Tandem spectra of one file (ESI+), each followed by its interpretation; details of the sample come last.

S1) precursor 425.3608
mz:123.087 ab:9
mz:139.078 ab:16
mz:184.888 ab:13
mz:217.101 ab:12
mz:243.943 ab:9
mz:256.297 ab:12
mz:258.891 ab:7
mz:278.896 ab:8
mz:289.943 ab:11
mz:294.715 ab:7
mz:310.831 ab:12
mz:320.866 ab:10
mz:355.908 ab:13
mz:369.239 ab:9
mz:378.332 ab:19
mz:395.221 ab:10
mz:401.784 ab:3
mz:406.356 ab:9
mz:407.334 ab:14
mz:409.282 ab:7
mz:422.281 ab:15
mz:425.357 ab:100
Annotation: Best ion formula, uncertain: C24H50NaO4+. Another ion of the same compound would help confirm this. RT = 8.9 min

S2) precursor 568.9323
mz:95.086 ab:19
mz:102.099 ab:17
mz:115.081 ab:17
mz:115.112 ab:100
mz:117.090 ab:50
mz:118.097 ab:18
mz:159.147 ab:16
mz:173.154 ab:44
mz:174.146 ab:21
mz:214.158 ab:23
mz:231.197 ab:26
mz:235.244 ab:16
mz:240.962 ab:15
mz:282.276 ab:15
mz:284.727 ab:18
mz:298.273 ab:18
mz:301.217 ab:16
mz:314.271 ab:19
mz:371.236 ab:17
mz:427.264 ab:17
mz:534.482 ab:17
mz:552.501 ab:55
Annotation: Fragments with one fitting formula: 118.097 C4H12N3O+, 95.086 C7H11+. RT = 8.9 min

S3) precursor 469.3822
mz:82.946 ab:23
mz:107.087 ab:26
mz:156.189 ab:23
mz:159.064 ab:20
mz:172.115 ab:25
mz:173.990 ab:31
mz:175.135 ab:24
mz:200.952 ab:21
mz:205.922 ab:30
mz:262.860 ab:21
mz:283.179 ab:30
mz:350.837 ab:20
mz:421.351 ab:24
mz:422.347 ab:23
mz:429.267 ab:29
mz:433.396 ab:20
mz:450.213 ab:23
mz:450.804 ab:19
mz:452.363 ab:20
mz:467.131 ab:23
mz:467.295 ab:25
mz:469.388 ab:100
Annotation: Best ion formula, uncertain: C26H54NaO5+. Another ion of the same compound would help confirm this. Much of the strong signal is not assigned to this ion. RT = 8.9 min

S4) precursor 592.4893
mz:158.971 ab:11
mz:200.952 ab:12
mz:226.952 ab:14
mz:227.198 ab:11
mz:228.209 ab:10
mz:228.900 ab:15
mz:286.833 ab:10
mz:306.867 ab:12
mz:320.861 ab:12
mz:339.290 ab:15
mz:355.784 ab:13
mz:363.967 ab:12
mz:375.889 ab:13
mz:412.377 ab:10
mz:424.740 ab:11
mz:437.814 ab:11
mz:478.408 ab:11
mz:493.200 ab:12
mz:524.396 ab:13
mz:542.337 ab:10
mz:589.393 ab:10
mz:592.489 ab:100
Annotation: Best ion formula, uncertain: C34H67NNaO5+. Another ion of the same compound would help confirm this. Much of the strong signal is not assigned to this ion. RT = 9.0 min

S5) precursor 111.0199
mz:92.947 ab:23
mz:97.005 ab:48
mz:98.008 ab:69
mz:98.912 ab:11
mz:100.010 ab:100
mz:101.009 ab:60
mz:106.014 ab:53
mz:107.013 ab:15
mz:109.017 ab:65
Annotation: Best ion formula, uncertain: C2H8O3P+. This scan alone may not settle the call. Much of the strong signal is not assigned to this ion. RT = 9.0 min

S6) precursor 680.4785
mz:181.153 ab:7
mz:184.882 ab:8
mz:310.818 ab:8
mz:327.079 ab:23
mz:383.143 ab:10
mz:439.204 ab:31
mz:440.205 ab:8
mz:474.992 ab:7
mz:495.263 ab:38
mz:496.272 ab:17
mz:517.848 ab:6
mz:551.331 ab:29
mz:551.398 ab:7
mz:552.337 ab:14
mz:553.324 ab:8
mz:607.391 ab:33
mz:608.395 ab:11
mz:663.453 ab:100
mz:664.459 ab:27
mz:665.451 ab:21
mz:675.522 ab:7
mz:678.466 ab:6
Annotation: Neutral losses: NH3 to 663.453. Best ion formula, uncertain: C42H67NO4P+. RT = 9.0 min

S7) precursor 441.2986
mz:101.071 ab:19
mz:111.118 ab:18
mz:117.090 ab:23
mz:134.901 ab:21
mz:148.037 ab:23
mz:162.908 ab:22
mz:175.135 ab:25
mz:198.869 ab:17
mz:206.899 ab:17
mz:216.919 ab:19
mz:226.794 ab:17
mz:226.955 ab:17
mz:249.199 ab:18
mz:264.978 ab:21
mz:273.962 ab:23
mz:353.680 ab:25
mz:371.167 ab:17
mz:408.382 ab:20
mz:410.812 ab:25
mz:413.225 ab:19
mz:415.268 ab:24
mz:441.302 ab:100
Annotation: Fragments with one fitting formula: 111.118 C8H15+, 101.071 C4H9N2O+. RT = 9.1 min

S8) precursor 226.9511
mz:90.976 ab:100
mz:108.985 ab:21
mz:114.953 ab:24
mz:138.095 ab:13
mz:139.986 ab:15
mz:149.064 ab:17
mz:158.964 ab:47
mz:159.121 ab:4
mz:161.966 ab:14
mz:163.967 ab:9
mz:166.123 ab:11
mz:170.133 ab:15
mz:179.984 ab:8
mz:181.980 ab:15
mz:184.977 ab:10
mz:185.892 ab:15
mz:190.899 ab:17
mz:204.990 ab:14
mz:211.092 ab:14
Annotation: Reads as inorganic or metal-containing ion. This scan alone may not settle the call. RT = 9.1 min

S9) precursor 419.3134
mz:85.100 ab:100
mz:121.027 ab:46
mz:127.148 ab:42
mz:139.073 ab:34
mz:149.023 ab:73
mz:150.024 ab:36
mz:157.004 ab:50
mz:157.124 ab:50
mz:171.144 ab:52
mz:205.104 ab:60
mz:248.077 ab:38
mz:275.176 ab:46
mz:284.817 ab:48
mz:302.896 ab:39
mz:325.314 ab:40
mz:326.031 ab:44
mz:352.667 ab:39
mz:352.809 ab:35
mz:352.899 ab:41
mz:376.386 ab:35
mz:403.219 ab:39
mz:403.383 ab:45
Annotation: The ion is C26H43O4+. This scan alone may not settle the call. Much of the strong signal is not assigned to this ion. RT = 9.1 min

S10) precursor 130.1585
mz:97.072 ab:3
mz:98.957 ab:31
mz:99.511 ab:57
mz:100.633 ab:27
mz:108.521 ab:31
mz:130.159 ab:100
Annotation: Best ion formula, uncertain: C8H20N+. This scan alone may not settle the call. Much of the strong signal is not assigned to this ion. RT = 9.2 min

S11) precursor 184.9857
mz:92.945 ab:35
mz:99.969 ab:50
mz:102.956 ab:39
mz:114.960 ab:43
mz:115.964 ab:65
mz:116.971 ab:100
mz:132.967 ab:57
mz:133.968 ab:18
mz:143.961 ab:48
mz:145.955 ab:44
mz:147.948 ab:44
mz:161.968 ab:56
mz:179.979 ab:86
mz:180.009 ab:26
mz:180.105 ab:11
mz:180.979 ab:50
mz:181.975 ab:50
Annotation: Reads as inorganic or metal-containing ion. This scan alone may not settle the call. RT = 9.3 min

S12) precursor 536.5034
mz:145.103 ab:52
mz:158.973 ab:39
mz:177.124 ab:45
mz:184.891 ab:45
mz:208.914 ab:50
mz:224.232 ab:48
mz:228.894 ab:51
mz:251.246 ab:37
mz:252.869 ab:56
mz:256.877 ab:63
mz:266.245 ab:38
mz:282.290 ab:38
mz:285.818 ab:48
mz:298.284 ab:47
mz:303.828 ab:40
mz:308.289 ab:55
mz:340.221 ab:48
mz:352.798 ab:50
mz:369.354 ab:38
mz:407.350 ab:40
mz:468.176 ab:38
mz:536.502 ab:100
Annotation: Best ion formula, uncertain: C34H66NO3+. This scan alone may not settle the call. Much of the strong signal is not assigned to this ion. RT = 9.3 min

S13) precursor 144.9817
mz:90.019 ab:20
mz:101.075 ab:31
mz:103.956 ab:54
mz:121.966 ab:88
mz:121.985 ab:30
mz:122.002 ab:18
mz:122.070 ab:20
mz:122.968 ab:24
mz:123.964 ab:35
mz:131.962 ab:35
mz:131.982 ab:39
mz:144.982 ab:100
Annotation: Best ion formula, uncertain: C5H2N2NaS+. This scan alone may not settle the call. Much of the strong signal is not assigned to this ion. RT = 9.4 min

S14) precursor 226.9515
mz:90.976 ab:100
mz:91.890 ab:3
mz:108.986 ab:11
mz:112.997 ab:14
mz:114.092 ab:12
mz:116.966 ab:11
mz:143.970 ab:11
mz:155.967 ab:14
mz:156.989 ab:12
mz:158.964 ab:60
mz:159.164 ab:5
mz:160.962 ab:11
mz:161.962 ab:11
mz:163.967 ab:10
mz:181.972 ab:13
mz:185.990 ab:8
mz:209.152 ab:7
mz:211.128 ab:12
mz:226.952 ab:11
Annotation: Likely salt cluster ion: C3HO4F3Na3+. This scan alone may not settle the call. RT = 9.4 min

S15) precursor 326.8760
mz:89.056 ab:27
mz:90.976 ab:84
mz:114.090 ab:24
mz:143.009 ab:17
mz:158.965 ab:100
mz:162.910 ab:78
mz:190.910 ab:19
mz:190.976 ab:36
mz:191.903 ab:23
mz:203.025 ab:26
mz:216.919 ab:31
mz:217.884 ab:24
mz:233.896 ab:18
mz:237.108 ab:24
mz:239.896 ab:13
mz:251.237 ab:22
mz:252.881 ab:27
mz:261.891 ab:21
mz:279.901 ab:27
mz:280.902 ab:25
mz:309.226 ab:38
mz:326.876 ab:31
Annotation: Reads as inorganic or metal-containing ion. This scan alone may not settle the call. RT = 9.7 min

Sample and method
Species: Homo sapiens
Acquired on: maXis
Study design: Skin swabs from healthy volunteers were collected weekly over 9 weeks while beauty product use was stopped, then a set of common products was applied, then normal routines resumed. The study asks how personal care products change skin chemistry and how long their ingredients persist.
This injection: treatment: personal products resumed; time: week 9; method: C18 positive ESI, maXis Q-TOF; clinical group: healthy; material: skin swab, Foot
Project: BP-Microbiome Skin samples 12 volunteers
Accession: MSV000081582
